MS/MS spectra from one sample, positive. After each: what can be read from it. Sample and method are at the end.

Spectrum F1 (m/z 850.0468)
808.000 -- 100 C33H19KN7O10S3+ (loss of C3H6)
809.003 -- 20
850.050 -- 34 precursor
Result: Ion formula probably C36H25KN7O10S3+. Estimated probability 0.57. It comes off at 263 s.

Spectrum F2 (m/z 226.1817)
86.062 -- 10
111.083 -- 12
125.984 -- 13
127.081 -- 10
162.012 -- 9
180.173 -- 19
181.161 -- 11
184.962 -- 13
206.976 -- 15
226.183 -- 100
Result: Precursor loses CH3NO to 181.161. It comes off at 265 s.

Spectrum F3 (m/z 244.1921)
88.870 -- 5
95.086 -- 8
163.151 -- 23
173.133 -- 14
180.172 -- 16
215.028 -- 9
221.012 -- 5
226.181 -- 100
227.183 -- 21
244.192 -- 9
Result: The ion is C13H26NO3+. This scan alone may not settle the call. It comes off at 265 s.

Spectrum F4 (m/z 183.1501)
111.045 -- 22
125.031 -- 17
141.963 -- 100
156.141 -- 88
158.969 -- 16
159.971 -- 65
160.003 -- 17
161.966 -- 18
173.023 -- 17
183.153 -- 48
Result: The ion is C10H19N2O+. This scan alone may not settle the call. Some main peaks are unassigned, so the spectrum may be mixed. It comes off at 265 s.

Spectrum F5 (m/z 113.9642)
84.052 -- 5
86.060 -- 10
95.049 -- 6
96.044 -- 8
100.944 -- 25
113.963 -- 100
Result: Reads as iron adduct ion (FeC2H4NO+). This scan alone may not settle the call. Estimated probability 0.94. It comes off at 268 s.

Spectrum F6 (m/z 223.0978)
149.026 -- 11
153.058 -- 5
165.137 -- 6
177.059 -- 7
181.086 -- 100 C10H13O3+ (loss of C2H2O)
182.093 -- 18 C10H14O3+•
188.961 -- 6
191.065 -- 5
207.006 -- 6
208.092 -- 5
Result: The ion is C12H15O4+. This scan alone may not settle the call. Estimated probability 0.96. It comes off at 270 s.
Ranked candidates: CMPF, CCCc1oc(CCC(=O)O)c(C(=O)O)c1C as [M+H-H2O]+, p=0.30; CC(=O)OC1=C(C)C(=O)C=C(C(C)C)C1=O as [M+H]+, p=0.09; other, p=0.61

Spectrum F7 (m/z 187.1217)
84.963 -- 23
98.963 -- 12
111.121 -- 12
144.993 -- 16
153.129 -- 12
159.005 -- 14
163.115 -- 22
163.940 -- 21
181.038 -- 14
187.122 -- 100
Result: Ion formula probably C10H16N2Na+. Another ion of the same compound would help confirm this. Some main peaks are unassigned, so the spectrum may be mixed. It comes off at 273 s.

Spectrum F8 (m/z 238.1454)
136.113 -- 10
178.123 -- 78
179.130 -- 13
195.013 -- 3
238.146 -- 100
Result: Precursor loses C2H4O2 to 178.123. Low-mass fragments fit 136.113 C9H14N+. It comes off at 288 s.

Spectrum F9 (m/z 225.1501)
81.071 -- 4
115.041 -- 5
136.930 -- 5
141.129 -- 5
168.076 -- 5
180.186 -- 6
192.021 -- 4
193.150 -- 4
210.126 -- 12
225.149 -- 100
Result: Unknown. It comes off at 298 s.

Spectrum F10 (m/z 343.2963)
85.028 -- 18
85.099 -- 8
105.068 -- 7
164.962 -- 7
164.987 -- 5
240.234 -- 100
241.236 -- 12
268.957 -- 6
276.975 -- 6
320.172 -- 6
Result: Ion formula probably C19H39N2O3+. It comes off at 320 s.

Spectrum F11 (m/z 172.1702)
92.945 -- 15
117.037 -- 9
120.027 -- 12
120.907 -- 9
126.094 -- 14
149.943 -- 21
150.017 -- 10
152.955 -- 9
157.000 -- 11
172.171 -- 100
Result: No annotation. It comes off at 327 s.

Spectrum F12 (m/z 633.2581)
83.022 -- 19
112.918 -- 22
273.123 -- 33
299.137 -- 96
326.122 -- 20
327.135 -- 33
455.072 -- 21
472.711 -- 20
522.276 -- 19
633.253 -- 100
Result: No confident match or formula. It comes off at 327 s.

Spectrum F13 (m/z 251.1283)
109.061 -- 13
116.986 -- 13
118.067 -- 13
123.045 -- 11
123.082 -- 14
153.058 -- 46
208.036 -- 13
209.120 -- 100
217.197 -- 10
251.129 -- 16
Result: Ion formula probably C14H19O4+. Some main peaks are unassigned, so the spectrum may be mixed. It comes off at 340 s.

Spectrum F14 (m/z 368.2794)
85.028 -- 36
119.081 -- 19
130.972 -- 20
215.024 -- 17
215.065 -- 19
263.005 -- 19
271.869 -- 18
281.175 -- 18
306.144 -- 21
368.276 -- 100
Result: Low-mass fragments fit 85.028 C4H5O2+. It comes off at 348 s.

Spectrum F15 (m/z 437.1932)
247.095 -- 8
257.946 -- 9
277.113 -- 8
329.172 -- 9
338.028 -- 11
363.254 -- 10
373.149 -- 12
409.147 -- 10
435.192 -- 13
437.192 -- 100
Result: Ion formula probably C24H30NaO6+. It comes off at 367 s.

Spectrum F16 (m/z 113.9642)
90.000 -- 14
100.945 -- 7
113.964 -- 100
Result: Reads as iron adduct ion (FeC2H4NO+). This scan alone may not settle the call. Estimated probability 0.94. It comes off at 375 s.

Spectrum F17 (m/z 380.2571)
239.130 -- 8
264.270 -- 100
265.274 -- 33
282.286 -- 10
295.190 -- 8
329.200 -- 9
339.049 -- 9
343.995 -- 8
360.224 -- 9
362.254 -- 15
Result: The ion is C18H39NO5P+. Some main peaks are unassigned, so the spectrum may be mixed. It comes off at 381 s.

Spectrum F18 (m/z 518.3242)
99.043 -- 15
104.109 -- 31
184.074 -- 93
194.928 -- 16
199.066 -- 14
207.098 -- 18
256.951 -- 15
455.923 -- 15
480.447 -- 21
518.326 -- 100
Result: The ion is C26H49NO7P+. Some main peaks are unassigned, so the spectrum may be mixed. It comes off at 395 s.

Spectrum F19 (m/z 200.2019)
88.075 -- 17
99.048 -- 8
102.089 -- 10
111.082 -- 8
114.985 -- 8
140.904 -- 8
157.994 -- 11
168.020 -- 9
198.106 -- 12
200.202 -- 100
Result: Low-mass fragments fit 88.075 C4H10NO+. It comes off at 406 s.

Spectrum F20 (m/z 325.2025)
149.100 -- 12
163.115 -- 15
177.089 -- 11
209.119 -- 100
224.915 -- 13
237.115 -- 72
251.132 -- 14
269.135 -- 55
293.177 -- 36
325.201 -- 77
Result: Ion formula probably C18H29O5+. This scan alone may not settle the call. It comes off at 407 s.

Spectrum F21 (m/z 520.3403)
125.002 -- 7
184.075 -- 100 C12H10NO+
185.080 -- 5
498.499 -- 5
507.503 -- 5
520.339 -- 48 precursor
Result: Likely formula C26H50NO7P ([M+H]+, ion C26H51NO7P+). This scan alone may not settle the call. Estimated probability 0.91. It comes off at 410 s.

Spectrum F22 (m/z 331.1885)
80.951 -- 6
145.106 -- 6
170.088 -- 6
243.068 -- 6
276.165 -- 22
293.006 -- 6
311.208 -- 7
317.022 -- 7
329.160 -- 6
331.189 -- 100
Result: Ion formula probably C18H28NaO4+. This scan alone may not settle the call. It comes off at 413 s.

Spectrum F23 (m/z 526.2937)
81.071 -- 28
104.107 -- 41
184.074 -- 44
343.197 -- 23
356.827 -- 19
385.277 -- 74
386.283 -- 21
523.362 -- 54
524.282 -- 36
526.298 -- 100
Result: Low-mass fragments fit 104.107 C5H14NO+. It comes off at 419 s.

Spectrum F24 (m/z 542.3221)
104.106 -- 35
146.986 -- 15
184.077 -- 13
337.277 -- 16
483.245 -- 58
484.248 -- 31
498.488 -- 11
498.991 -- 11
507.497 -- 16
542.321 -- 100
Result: Ion formula probably C26H50NNaO7P+. It comes off at 419 s.

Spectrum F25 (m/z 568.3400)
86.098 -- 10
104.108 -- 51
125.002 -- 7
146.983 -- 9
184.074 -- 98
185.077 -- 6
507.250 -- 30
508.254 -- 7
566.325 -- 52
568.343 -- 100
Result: The ion is C30H51NO7P+. This scan alone may not settle the call. It comes off at 422 s.

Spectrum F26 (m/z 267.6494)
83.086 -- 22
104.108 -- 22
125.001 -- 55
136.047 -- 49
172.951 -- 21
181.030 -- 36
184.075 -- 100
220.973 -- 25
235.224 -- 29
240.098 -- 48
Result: No confident match or formula. It comes off at 428 s.

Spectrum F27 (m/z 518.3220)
104.112 -- 28
121.019 -- 11
146.981 -- 16 C2H5NaO4P+
184.074 -- 74
313.278 -- 12 C22H35N+•
314.279 -- 17
459.253 -- 17
460.254 -- 19
502.324 -- 14
518.324 -- 100 precursor
Result: Ion formula probably C24H50NNaO7P+. Estimated probability 0.78. It comes off at 430 s.

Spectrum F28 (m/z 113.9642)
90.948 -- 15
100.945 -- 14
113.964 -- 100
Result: Reads as iron adduct ion (FeC2H4NO+). Estimated probability 0.96. It comes off at 431 s.

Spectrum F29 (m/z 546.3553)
115.963 -- 10
138.990 -- 6
184.074 -- 100 C5H15NO4P+
245.910 -- 5
250.186 -- 5
411.276 -- 6
438.975 -- 5
481.060 -- 6
526.987 -- 7
536.994 -- 5
Result: Likely formula C28H52NO7P ([M+H]+, ion C28H53NO7P+). Estimated probability 0.81. It comes off at 433 s.

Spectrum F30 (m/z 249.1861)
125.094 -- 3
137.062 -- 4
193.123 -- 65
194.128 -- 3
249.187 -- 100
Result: Precursor loses C4H8 to 193.123. Formula candidates: C16H25O2+ (score 0.33, explains 40%). It comes off at 438 s.

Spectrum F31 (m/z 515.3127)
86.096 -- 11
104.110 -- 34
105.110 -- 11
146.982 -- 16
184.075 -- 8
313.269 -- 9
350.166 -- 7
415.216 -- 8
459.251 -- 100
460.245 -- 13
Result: Precursor loses C4H8 to 459.251. Low-mass fragments fit 86.096 C5H12N+. It comes off at 440 s.

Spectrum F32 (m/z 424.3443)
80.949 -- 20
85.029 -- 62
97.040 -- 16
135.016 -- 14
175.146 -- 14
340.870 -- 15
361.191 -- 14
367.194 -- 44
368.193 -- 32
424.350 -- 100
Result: Low-mass fragments fit 97.040 C4H5N2O+, 85.029 C4H5O2+. It comes off at 442 s.

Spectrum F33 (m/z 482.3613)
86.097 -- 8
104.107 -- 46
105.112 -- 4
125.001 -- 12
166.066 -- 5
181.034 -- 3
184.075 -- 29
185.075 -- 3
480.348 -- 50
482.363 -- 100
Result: The ion is C24H53NO6P+. This scan alone may not settle the call. It comes off at 452 s.

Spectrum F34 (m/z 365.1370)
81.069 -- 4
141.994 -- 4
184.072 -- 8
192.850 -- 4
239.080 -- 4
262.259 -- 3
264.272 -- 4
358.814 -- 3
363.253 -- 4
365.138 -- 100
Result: Unknown. It comes off at 456 s.

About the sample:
Acquired on: maXis 4G
This injection: run type: blank
Study: Nobel twin study blood plasma
Tags: blood, serum, twins, NAFLD, Cirrhosis
